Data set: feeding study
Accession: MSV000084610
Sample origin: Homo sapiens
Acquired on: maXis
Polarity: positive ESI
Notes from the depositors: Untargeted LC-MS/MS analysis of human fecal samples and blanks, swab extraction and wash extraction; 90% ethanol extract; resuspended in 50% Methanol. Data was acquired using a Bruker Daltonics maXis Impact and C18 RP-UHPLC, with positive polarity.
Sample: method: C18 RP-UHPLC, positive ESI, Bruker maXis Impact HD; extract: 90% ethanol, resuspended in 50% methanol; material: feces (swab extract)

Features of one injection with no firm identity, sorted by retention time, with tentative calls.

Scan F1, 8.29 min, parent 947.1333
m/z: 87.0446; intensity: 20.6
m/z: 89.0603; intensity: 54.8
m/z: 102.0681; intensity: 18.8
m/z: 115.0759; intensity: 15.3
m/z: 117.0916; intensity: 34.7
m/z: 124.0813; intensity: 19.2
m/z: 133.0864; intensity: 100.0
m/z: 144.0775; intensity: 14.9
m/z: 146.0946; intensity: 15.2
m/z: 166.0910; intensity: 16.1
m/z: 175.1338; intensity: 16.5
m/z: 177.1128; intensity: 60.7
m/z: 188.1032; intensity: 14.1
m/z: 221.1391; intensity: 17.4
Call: By mass alone: 117.0916 C6H13O2+, 115.0759 C6H11O2+, 89.0603 C4H9O2+, 87.0446 C4H7O2+.

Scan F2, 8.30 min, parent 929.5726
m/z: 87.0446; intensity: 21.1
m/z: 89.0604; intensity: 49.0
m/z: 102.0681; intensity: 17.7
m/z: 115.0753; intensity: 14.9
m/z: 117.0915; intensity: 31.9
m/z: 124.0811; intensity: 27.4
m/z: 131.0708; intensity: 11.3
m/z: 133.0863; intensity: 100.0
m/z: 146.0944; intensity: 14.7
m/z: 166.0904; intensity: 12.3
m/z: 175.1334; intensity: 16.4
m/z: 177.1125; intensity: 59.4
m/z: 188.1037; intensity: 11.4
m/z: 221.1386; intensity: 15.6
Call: By mass alone: 131.0708 C6H11O3+, 117.0915 C6H13O2+, 89.0604 C4H9O2+, 87.0446 C4H7O2+.

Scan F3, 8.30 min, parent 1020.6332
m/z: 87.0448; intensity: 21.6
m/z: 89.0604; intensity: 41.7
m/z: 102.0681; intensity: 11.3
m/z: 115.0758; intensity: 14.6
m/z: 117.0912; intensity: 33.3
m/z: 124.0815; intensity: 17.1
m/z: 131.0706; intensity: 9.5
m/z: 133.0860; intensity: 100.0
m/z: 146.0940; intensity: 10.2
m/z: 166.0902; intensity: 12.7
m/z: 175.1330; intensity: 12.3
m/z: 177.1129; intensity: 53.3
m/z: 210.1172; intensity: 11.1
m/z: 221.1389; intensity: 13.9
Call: By mass alone: 89.0604 C4H9O2+, 87.0448 C4H7O2+.

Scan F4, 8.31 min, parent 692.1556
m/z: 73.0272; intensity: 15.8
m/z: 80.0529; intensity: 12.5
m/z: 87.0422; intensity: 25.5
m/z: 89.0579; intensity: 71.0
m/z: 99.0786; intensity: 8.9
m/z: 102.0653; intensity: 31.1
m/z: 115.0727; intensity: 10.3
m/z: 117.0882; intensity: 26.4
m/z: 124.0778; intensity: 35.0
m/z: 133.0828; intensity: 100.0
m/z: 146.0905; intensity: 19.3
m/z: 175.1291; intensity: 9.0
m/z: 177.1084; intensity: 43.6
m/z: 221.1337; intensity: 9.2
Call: By mass alone: 102.0653 C3H8N3O+, 73.0272 C3H5O2+.

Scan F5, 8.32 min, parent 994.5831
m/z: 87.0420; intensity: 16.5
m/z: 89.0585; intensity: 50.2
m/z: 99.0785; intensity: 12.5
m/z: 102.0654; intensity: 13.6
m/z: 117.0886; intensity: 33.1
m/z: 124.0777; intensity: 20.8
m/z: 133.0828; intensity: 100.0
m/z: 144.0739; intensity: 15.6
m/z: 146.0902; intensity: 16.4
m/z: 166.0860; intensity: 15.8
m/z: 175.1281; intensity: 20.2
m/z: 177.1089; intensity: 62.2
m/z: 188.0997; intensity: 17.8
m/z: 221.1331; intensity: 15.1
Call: By mass alone: 102.0654 C3H8N3O+, 89.0585 C4H9O2+.

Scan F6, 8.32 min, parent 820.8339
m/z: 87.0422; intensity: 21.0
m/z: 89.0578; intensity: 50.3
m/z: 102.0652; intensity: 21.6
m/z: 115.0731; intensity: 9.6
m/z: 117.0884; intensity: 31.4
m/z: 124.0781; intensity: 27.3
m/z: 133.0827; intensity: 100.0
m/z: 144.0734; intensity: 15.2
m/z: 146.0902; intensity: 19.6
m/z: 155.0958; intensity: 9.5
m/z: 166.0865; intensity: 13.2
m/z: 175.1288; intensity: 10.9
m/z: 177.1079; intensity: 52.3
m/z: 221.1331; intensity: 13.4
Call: By mass alone: 102.0652 C3H8N3O+.

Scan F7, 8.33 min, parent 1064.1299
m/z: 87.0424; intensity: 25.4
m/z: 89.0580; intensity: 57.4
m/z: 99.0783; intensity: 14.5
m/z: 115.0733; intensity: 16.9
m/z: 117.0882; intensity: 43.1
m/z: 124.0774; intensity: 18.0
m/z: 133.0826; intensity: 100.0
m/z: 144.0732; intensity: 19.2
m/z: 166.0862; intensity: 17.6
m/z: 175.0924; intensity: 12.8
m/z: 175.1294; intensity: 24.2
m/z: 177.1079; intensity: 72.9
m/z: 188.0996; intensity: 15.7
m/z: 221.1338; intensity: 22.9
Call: Unassigned.

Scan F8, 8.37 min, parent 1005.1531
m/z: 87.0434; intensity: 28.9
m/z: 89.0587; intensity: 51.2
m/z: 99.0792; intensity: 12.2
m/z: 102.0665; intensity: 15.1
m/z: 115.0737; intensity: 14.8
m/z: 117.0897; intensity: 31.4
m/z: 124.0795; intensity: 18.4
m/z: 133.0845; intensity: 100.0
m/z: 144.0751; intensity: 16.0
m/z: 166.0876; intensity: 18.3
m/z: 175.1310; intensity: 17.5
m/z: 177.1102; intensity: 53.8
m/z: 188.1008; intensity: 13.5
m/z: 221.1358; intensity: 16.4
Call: By mass alone: 89.0587 C4H9O2+, 87.0434 C4H7O2+.

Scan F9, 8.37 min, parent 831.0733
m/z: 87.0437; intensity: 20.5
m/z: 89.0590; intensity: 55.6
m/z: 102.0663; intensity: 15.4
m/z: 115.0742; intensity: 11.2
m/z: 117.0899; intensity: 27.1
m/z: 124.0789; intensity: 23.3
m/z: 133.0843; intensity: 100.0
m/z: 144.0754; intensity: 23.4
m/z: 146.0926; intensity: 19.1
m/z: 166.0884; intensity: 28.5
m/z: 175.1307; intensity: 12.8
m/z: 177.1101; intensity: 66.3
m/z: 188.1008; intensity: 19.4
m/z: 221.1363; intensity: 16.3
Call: By mass alone: 89.0590 C4H9O2+, 87.0437 C4H7O2+.

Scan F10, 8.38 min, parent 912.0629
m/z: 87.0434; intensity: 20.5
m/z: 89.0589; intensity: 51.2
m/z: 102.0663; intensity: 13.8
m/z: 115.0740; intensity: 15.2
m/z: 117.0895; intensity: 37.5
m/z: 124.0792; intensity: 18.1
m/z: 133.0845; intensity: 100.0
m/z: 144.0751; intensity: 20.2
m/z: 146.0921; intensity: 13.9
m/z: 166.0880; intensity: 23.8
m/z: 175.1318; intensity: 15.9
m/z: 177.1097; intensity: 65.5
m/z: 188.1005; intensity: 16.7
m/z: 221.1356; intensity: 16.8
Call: By mass alone: 89.0589 C4H9O2+, 87.0434 C4H7O2+.

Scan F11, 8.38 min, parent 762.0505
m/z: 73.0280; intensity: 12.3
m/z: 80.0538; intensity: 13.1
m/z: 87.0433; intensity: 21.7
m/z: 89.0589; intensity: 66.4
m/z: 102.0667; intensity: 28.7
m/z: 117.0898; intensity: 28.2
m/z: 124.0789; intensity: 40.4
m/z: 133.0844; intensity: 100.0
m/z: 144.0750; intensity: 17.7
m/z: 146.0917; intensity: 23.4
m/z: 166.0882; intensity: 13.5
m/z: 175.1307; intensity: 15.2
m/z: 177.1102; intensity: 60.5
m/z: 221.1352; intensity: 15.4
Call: By mass alone: 146.0917 C5H12N3O2+, 89.0589 C4H9O2+, 87.0433 C4H7O2+, 73.0280 C3H5O2+.

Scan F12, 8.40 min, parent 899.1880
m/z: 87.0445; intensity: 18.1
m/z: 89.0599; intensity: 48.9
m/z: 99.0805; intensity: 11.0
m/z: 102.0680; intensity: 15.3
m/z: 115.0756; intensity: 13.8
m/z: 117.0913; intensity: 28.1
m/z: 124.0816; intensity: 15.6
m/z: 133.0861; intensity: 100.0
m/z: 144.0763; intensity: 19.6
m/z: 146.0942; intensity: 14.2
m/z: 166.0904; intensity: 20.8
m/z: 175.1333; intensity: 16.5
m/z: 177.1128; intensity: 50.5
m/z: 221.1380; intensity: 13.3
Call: By mass alone: 89.0599 C4H9O2+, 87.0445 C4H7O2+.

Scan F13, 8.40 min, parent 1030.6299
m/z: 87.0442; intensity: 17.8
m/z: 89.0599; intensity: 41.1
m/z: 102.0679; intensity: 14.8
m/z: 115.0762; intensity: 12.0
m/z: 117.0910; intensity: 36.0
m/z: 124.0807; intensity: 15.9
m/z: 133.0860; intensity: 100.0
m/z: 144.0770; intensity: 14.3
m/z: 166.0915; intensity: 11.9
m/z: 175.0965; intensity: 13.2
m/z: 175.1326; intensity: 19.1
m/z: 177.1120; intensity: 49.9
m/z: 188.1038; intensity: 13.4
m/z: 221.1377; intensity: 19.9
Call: By mass alone: 115.0762 C6H11O2+, 89.0599 C4H9O2+, 87.0442 C4H7O2+.

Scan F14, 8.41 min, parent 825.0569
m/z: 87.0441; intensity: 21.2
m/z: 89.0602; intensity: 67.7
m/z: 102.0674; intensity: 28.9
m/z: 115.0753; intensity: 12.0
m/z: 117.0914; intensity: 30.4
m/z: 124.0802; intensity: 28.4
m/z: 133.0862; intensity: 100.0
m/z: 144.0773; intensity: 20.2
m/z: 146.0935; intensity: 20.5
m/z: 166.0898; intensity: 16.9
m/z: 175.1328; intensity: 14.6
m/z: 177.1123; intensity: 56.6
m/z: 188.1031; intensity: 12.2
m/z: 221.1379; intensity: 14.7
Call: By mass alone: 89.0602 C4H9O2+, 87.0441 C4H7O2+.

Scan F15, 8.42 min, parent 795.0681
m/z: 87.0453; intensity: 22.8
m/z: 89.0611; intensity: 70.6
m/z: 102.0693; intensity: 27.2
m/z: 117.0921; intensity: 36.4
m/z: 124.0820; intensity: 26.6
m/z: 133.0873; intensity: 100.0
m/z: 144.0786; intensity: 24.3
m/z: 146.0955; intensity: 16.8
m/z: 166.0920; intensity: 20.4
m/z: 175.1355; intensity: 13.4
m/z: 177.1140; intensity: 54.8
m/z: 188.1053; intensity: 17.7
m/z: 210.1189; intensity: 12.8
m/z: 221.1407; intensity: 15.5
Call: By mass alone: 117.0921 C6H13O2+.

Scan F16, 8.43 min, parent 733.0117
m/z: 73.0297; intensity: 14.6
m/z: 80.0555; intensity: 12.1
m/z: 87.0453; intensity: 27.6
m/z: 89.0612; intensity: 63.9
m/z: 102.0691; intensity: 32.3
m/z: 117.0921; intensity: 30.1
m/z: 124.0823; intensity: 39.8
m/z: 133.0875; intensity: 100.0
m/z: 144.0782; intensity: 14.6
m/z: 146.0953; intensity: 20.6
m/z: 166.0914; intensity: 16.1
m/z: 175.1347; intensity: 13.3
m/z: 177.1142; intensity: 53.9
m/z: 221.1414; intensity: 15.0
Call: By mass alone: 117.0921 C6H13O2+.

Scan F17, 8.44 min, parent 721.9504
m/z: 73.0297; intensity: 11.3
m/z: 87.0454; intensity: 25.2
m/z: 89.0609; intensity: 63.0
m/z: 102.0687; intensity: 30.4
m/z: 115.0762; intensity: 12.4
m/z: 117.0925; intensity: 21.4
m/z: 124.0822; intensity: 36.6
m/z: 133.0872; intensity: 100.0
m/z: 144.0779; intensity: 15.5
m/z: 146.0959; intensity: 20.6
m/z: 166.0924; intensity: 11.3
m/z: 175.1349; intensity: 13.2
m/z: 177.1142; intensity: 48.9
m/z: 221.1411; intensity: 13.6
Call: By mass alone: 146.0959 C10H12N+, 115.0762 C6H11O2+, 89.0609 C4H9O2+.

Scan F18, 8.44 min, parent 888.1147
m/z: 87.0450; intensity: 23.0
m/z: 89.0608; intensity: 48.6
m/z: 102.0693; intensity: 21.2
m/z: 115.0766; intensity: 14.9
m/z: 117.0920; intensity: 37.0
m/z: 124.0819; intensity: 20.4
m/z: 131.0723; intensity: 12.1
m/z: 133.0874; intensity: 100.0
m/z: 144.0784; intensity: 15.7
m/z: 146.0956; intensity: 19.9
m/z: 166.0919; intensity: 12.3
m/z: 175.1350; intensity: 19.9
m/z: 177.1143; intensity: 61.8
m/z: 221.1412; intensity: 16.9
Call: By mass alone: 117.0920 C6H13O2+, 115.0766 C6H11O2+, 89.0608 C4H9O2+, 87.0450 C4H7O2+.

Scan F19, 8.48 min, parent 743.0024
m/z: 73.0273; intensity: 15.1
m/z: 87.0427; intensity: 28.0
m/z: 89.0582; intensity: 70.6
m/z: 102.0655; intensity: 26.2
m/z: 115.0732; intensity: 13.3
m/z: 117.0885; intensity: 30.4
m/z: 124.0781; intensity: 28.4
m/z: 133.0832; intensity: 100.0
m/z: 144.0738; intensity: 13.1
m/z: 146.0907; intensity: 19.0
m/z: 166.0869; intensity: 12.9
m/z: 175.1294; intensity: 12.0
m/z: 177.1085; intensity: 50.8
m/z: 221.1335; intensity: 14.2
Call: By mass alone: 102.0655 C3H8N3O+, 73.0273 C3H5O2+.

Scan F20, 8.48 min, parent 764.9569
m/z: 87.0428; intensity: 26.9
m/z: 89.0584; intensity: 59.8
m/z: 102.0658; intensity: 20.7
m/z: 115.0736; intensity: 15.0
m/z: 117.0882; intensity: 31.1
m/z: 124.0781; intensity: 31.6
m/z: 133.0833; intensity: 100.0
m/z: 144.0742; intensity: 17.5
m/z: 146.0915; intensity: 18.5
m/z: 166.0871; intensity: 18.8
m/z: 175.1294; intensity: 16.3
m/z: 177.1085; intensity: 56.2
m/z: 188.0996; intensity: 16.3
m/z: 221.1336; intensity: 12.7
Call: By mass alone: 146.0915 C5H12N3O2+, 87.0428 C4H7O2+.

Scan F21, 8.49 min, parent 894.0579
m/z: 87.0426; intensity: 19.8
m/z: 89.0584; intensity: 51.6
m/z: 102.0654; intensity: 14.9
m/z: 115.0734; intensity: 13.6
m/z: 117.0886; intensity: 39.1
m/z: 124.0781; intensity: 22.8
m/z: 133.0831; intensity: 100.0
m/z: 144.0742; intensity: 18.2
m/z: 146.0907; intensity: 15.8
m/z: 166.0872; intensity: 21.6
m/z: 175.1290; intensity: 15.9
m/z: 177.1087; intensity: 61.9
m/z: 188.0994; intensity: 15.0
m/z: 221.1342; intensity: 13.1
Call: By mass alone: 102.0654 C3H8N3O+.

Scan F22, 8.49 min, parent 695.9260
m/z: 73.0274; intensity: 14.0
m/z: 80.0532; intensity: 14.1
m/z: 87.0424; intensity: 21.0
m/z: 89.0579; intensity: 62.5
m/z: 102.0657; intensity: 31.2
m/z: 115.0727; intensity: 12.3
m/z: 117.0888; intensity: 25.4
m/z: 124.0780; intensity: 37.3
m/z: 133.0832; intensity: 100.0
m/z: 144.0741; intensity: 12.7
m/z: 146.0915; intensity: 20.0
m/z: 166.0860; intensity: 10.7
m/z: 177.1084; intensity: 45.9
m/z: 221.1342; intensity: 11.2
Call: By mass alone: 146.0915 C5H12N3O2+, 73.0274 C3H5O2+.

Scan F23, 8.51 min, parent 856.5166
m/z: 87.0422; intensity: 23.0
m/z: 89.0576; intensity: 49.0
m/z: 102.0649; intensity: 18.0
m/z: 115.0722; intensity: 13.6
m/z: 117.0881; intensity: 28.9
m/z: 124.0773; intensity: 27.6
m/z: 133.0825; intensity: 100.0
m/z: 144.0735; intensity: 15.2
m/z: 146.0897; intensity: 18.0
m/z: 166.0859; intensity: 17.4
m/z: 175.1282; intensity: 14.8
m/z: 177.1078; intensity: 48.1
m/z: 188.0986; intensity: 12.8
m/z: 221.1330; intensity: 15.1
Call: By mass alone: 102.0649 C3H8N3O+.

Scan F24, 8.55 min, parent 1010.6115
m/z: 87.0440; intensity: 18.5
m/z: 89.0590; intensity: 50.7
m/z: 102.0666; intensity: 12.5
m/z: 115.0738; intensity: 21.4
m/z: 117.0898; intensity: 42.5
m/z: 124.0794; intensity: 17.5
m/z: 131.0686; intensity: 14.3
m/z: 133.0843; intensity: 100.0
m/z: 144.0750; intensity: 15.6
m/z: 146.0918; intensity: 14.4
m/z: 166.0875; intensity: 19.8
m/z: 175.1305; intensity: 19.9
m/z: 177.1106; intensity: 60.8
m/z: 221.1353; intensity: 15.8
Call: By mass alone: 89.0590 C4H9O2+, 87.0440 C4H7O2+.

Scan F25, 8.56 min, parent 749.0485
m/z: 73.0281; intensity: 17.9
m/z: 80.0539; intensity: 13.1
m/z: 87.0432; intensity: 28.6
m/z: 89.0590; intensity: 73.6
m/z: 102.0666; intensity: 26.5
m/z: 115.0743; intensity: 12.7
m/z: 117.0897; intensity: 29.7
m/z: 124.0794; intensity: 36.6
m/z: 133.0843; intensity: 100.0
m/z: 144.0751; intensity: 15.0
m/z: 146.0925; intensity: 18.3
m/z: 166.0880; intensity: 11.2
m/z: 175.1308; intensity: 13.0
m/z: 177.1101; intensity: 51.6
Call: By mass alone: 89.0590 C4H9O2+, 87.0432 C4H7O2+, 73.0281 C3H5O2+.

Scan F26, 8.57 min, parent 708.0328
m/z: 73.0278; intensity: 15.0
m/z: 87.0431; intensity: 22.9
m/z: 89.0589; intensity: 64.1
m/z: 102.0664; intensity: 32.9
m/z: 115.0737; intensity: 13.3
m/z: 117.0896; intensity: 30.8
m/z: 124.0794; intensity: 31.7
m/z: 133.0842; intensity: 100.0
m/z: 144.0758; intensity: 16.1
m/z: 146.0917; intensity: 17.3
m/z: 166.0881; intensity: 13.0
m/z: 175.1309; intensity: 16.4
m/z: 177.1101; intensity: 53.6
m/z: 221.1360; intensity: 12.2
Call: By mass alone: 146.0917 C5H12N3O2+, 144.0758 C5H10N3O2+, 89.0589 C4H9O2+, 87.0431 C4H7O2+, 73.0278 C3H5O2+.

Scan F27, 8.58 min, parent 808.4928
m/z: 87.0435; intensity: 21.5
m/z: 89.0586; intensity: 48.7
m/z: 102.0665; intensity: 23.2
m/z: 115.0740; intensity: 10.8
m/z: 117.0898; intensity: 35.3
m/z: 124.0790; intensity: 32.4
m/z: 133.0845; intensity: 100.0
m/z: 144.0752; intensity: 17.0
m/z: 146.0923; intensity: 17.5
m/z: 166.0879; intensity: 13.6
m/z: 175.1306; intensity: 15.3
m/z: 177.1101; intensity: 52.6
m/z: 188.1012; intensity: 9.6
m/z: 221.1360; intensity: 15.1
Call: By mass alone: 89.0586 C4H9O2+, 87.0435 C4H7O2+.

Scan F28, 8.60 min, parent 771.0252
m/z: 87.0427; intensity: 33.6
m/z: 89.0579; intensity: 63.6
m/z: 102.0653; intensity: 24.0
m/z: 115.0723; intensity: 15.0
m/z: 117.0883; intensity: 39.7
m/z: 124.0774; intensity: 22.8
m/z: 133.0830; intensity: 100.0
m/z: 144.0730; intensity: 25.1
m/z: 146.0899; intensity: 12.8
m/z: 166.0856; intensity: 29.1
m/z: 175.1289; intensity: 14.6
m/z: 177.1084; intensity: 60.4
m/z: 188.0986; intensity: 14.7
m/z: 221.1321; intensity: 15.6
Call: By mass alone: 102.0653 C3H8N3O+.

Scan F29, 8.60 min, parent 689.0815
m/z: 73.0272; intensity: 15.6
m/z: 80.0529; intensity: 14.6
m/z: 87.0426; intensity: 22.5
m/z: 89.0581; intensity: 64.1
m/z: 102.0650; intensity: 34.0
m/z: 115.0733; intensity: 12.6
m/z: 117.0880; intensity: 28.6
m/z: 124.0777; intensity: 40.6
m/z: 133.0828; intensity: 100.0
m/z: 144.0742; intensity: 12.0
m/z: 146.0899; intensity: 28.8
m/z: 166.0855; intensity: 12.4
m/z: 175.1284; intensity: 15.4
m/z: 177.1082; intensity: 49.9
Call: By mass alone: 102.0650 C3H8N3O+, 73.0272 C3H5O2+.
